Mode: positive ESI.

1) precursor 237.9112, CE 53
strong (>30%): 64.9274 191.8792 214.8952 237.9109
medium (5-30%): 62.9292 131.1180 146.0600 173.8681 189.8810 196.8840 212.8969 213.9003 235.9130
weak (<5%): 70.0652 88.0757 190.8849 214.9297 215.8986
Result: Reads as inorganic or metal-containing ion. Elutes at 703 s.

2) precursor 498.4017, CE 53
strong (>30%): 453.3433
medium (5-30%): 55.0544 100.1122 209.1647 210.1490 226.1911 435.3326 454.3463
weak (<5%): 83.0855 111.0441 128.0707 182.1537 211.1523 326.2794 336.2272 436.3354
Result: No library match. Formula: undetermined. Precursor loses C2H7N to 453.3433. By mass alone: 100.1122 C6H14N+, 55.0544 C4H7+. Elutes at 704 s.

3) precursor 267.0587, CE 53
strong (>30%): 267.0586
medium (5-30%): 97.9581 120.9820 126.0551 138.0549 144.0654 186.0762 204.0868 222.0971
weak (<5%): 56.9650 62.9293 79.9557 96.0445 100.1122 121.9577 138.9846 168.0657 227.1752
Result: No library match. Formula: undetermined. By mass alone: 168.0657 C8H10NO3+, 144.0654 C6H10NO3+, 138.0549 C7H8NO2+, 126.0551 C6H8NO2+, 96.0445 C5H6NO+. Elutes at 706 s.

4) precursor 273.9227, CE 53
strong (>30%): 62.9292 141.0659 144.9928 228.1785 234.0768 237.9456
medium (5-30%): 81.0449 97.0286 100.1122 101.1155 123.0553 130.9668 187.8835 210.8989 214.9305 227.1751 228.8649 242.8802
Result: Reads as inorganic or metal-containing ion. Elutes at 710 s.

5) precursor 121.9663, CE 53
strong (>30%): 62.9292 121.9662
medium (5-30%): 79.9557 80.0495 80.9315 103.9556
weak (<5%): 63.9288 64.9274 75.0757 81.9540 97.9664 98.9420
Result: Reads as inorganic or metal-containing ion. Elutes at 713 s.

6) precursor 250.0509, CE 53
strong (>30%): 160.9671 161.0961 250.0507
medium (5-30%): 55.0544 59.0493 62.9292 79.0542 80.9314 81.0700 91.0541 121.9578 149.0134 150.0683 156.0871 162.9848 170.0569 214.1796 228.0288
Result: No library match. Formula: undetermined. By mass alone: 59.0493 C3H7O+, 55.0544 C4H7+. Elutes at 714 s.

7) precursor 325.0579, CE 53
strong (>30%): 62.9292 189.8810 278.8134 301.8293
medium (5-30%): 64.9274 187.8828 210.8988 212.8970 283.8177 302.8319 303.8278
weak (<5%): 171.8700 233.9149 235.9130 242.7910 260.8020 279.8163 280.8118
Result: Reads as inorganic or metal-containing ion. The spectrum may be mixed. Elutes at 714 s.

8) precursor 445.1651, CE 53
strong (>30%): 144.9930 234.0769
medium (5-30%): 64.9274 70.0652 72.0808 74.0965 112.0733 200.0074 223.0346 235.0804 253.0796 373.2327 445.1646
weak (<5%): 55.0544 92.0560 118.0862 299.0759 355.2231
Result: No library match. Formula: undetermined. By mass alone: 74.0965 C4H12N+, 72.0808 C4H10N+, 70.0652 C4H8N+. Elutes at 715 s.

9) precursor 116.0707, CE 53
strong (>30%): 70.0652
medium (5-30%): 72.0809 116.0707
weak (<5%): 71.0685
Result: [M+H]+ of C5H9NO2, probably Proline, O=C(O)C1CCCN1. Elutes at 717 s.
Candidates for C5H9NO2 [M+H]+, with the chance of each: Proline, O=C(O)C1CCCN1, p=0.78 | none of these, p=0.22
Assigned peaks: 116.0707 = C5H10NO2+ (precursor) | 72.0809 = C4H10N+ (loss of CO2) | 70.0652 = C4H8N+ pyrrolinium (proline/pyrrolidine immonium)

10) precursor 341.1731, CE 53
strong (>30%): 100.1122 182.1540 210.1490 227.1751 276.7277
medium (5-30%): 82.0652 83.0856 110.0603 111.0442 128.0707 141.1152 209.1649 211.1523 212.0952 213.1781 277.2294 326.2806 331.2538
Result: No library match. Formula: undetermined. By mass alone: 128.0707 C6H10NO2+, 111.0442 C6H7O2+, 110.0603 C6H8NO+, 100.1122 C6H14N+, 83.0856 C6H11+, 82.0652 C5H8N+. The spectrum may be mixed. Elutes at 719 s.

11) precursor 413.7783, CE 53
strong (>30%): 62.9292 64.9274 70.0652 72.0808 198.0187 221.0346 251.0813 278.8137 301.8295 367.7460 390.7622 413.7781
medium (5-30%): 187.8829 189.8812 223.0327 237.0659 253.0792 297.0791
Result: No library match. Formula: undetermined. By mass alone: 72.0808 C4H10N+, 70.0652 C4H8N+. Often a marker: 70.0652 (proline immonium); isomers are possible. The spectrum may be mixed. Elutes at 719 s.

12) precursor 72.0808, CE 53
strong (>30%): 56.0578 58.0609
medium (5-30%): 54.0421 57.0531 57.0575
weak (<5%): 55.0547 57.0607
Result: Ion formula C4H10N+; adduct and structure open. May be an in-source fragment. Much of the strong signal is not assigned to this ion. Elutes at 720 s.

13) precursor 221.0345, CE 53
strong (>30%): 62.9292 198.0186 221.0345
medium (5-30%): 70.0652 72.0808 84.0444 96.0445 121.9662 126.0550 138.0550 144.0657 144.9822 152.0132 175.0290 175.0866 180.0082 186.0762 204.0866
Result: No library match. Formula: undetermined. Precursor loses CH2O2 to 175.0290. By mass alone: 144.0657 C6H10NO3+, 84.0444 C4H6NO+, 70.0652 C4H8N+. Often a marker: 84.0444 (glutamate or glutamine fragment), 70.0652 (proline immonium); isomers are possible. Elutes at 721 s.

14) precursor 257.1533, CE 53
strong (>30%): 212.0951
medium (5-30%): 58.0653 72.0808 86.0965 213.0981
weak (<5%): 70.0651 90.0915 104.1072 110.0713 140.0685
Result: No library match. Formula: undetermined. Precursor loses C2H7N to 212.0951. By mass alone: 86.0965 C5H12N+, 72.0808 C4H10N+, 58.0653 C3H8N+. The spectrum may be mixed. Elutes at 722 s.

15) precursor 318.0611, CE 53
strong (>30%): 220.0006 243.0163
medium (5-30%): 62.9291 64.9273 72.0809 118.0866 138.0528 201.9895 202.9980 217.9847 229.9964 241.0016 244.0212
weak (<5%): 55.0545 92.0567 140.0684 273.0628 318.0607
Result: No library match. Candidate ion formulas, none certain: C15H12NO7+ (score 0.78, explains 70%). By mass alone: 72.0809 C4H10N+. Elutes at 722 s.

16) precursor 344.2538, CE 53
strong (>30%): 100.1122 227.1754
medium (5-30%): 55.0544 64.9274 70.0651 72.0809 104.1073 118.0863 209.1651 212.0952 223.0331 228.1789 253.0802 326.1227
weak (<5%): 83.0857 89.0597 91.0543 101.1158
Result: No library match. Candidate ion formulas, none certain: C17H34N3O4+ (score 0.16, explains 70%). By mass alone: 118.0863 C5H12NO2+, 104.1073 C5H14NO+, 100.1122 C6H14N+, 72.0809 C4H10N+, 70.0651 C4H8N+, 55.0544 C4H7+. Elutes at 722 s.

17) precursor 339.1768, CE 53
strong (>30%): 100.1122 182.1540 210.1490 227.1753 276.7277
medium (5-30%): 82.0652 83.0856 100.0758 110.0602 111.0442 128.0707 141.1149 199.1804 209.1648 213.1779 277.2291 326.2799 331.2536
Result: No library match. Formula: undetermined. By mass alone: 128.0707 C6H10NO2+, 111.0442 C6H7O2+, 110.0602 C6H8NO+, 100.1122 C6H14N+, 100.0758 C5H10NO+, 83.0856 C6H11+, 82.0652 C5H8N+. Elutes at 722 s.

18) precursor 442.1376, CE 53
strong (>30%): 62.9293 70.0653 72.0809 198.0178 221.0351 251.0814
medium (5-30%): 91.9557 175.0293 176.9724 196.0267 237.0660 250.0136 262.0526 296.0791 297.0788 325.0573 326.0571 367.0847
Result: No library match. Formula: undetermined. Precursor loses C6H10O4 to 296.0791. By mass alone: 72.0809 C4H10N+, 70.0653 C4H8N+. Often a marker: 70.0653 (proline immonium); isomers are possible. Elutes at 723 s.

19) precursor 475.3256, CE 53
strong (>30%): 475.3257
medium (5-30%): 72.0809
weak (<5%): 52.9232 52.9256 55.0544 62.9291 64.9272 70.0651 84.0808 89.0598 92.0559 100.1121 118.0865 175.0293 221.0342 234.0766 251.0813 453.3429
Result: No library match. Candidate ion formulas, none certain: C24H44N4NaO4+ (score 0.35, explains 70%). By mass alone: 118.0865 C5H12NO2+, 100.1121 C6H14N+, 89.0598 C4H9O2+, 84.0808 C5H10N+, 72.0809 C4H10N+, 70.0651 C4H8N+, 55.0544 C4H7+. Often a marker: 70.0651 (proline immonium); isomers are possible. Elutes at 723 s.

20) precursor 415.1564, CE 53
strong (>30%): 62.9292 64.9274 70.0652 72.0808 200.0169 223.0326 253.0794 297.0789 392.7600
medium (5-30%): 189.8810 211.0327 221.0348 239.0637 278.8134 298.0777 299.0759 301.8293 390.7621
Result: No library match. Formula: undetermined. By mass alone: 72.0808 C4H10N+, 70.0652 C4H8N+. Often a marker: 70.0652 (proline immonium); isomers are possible. Elutes at 723 s.

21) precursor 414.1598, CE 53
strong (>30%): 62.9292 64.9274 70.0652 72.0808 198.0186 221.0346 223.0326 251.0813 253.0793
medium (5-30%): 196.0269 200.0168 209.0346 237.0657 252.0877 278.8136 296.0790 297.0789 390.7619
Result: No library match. Formula: undetermined. By mass alone: 72.0808 C4H10N+, 70.0652 C4H8N+. Often a marker: 70.0652 (proline immonium); isomers are possible. The spectrum may be mixed. Elutes at 723 s.

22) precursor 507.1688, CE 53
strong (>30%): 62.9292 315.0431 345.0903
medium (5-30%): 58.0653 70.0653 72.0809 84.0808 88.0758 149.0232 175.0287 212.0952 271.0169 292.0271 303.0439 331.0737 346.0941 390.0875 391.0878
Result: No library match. Formula: undetermined. By mass alone: 88.0758 C4H10NO+, 84.0808 C5H10N+, 72.0809 C4H10N+, 70.0653 C4H8N+, 58.0653 C3H8N+. Often a marker: 84.0808 (lysine or pipecolate immonium); isomers are possible. Elutes at 724 s.

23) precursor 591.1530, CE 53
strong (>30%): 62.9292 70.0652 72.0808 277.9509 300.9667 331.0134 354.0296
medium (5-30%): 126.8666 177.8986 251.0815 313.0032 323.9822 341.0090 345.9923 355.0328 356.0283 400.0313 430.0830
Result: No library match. Formula: undetermined. By mass alone: 72.0808 C4H10N+, 70.0652 C4H8N+. Often a marker: 70.0652 (proline immonium); isomers are possible. Elutes at 724 s.

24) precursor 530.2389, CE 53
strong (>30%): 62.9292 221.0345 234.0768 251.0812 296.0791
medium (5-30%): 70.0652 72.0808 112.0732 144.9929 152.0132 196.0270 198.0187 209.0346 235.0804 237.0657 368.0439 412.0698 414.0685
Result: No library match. Formula: undetermined. By mass alone: 72.0808 C4H10N+, 70.0652 C4H8N+. Often a marker: 70.0652 (proline immonium); isomers are possible. Elutes at 724 s.

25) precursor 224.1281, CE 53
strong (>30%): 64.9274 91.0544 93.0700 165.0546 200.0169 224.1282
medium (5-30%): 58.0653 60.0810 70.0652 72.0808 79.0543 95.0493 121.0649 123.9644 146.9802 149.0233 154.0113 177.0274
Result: Ion formula probably C12H18NO3+. This ion alone may not settle the call. Elutes at 726 s.
Assigned peaks: 224.1282 = C12H18NO3+ (precursor) | 165.0546 = C9H9O3+ (loss of C3H9N) | 121.0649 = C8H9O+ | 95.0493 = C6H7O+ | 93.0700 = C7H9+ | 91.0544 = C7H7+ | 79.0543 = C6H7+ | 72.0808 = C4H10N+ | 70.0652 = C4H8N+ | 60.0810 = C3H10N+ | 58.0653 = C3H8N+

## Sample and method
Instrument: Thermo Q Exactive Orbitrap
Method: MS/MS positive mode
Run type: pooled QC
This injection: chromatography: HILIC; SeQuant ZIC-pHILIC (150 x 4.2 mm, 5 um); material: Cultured cells
Project: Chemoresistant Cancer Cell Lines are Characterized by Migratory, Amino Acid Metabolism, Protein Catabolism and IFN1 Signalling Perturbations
